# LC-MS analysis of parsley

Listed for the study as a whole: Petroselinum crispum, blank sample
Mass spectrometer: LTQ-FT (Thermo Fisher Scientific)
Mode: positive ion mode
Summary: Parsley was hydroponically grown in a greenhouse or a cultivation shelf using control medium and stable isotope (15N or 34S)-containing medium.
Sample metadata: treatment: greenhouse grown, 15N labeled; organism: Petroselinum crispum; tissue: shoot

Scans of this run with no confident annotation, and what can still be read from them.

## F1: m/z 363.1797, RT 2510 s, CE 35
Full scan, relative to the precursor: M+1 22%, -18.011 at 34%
high: 345.1682 [C20H25O5+ loss of H2O] / 335.1305
mid: 317.2558 / 303.3013
low: 353.6700 / 333.2247 / 331.3029 / 298.8960 / 295.1285 / 259.0893 / 241.2769 / 179.1674 / 171.0522 / 159.0190
-> Tentative composition C20H27O6+. Estimated probability 0.85.

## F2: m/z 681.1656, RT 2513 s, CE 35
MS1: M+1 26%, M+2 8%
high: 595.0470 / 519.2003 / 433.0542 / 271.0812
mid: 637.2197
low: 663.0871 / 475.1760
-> Tentative composition C30H33O18+. A better scan would help confirm this. Some main peaks are unassigned, so the spectrum may be mixed.

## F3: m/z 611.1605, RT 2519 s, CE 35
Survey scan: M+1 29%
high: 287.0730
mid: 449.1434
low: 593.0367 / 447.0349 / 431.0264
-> The ion is C27H31O16+. A better scan would help confirm this.

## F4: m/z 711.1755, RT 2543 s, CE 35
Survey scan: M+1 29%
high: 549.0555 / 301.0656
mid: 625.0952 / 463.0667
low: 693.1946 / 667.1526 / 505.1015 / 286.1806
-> Tentative formulas, best first: C25H36N4O18P+ (score 0.08, explains 96%).

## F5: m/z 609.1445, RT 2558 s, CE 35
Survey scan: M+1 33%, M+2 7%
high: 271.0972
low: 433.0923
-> Tentative formulas, best first: C19H35N2O16P2+ (score 0.12, explains 100%).

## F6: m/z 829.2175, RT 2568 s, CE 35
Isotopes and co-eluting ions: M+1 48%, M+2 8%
high: 301.0854 [C20H13O3+]
low: 286.0988
-> Tentative composition C39H41O20+. A better scan would help confirm this. Estimated probability 0.70.
Ranked candidates for C39H40O20 [M+H]+: 17% COc1cc(-c2cc(=O)c3c(O)cc(OC4OC(CO)C(O)C(O)C4OC4OC(COC(C)=O)C(O)C(O)C4OC(=O)C=Cc4ccc(O)c(O)c4)cc3o2)ccc1O; 83% not listed

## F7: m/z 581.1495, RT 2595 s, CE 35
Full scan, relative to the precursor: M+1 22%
high: 449.0820 / 287.0408 [C11H11O9+]
low: 563.2429 / 419.1997
-> The ion is C26H29O15+. A better scan would help confirm this. Estimated probability 0.92.
Ranked candidates: 29% Cyanidine-3-O-sambubioside, OCC1OC(Oc2cc3c(O)cc(O)cc3[o+]c2-c2ccc(O)c(O)c2)C(OC2OCC(O)C(O)C2O)C(O)C1O as [M]+; 3% O=c1c(OC2OC(CO)C(O)C(OC3OCC(O)C(O)C3O)C2O)c(-c2ccc(O)cc2)oc2cc(O)cc(O)c12 as [M+H]+; 68% not listed

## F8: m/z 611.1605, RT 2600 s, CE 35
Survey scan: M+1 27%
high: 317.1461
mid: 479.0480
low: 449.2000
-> Tentative composition C27H31O16+. A better scan would help confirm this.

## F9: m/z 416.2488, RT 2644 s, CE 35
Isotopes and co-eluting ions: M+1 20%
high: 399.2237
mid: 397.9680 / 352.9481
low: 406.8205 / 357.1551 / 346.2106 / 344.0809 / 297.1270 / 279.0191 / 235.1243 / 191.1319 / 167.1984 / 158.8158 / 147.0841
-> Neutral losses: NH3 to 399.2237. Tentative formulas, best first: C24H32F2N3O+ (score 0.13, explains 36%).

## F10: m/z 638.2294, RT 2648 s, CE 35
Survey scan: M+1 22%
high: 319.1333 [C21H19O3+] / 211.0971 [C11H15O4+]
mid: 620.2332 / 619.1644 / 459.0797 / 458.4161 / 440.8738 / 422.7418 / 405.1896 [C22H29O7+]
low: 410.6983 / 396.0211 / 392.8564 / 249.1303 / 230.9294
-> Tentative composition C26H40NO17+. Estimated probability 0.78.

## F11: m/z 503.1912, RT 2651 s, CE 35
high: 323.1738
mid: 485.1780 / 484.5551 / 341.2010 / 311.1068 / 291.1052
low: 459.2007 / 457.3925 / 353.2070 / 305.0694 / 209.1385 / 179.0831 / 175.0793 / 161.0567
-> Tentative formulas, best first: C25H26F3N4O4+ (score 0.12, explains 85%). The spectrum may be mixed.

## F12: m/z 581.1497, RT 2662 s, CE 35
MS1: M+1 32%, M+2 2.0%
high: 287.0765 [C12H15O8+]
mid: 449.1168
-> Tentative composition C26H29O15+. Estimated probability 0.85.

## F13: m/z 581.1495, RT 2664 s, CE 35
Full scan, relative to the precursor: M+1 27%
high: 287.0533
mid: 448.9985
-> Tentative composition C26H29O15+. A better scan would help confirm this.

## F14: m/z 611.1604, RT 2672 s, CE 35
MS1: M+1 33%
high: 593.1955 / 317.1582 [C15H25O7+]
mid: 479.2101
low: 574.9976 / 519.2477 / 449.0884
-> Tentative composition C27H31O16+. Estimated probability 0.89.
Ranked candidates for C27H30O16 [M+H]+: 30% RUTIN, CC1OC(OCC2OC(Oc3c(-c4ccc(O)c(O)c4)oc4cc(O)cc(O)c4c3=O)C(O)C(O)C2O)C(O)C(O)C1O; 9% Cyanidin-3,5-di-O-glucoside, [O-]c1cc(-c2[o+]c3cc(O)cc(OC4OC(CO)C(O)C(O)C4O)c3cc2OC2OC(CO)C(O)C(O)C2O)ccc1O; 61% not listed

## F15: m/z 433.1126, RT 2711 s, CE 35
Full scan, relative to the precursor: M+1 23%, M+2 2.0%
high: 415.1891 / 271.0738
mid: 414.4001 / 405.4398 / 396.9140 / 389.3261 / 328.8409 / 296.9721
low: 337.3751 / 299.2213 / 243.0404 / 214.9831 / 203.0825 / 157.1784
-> Tentative composition C21H21O10+. A better scan would help confirm this. Some main peaks are unassigned, so the spectrum may be mixed.
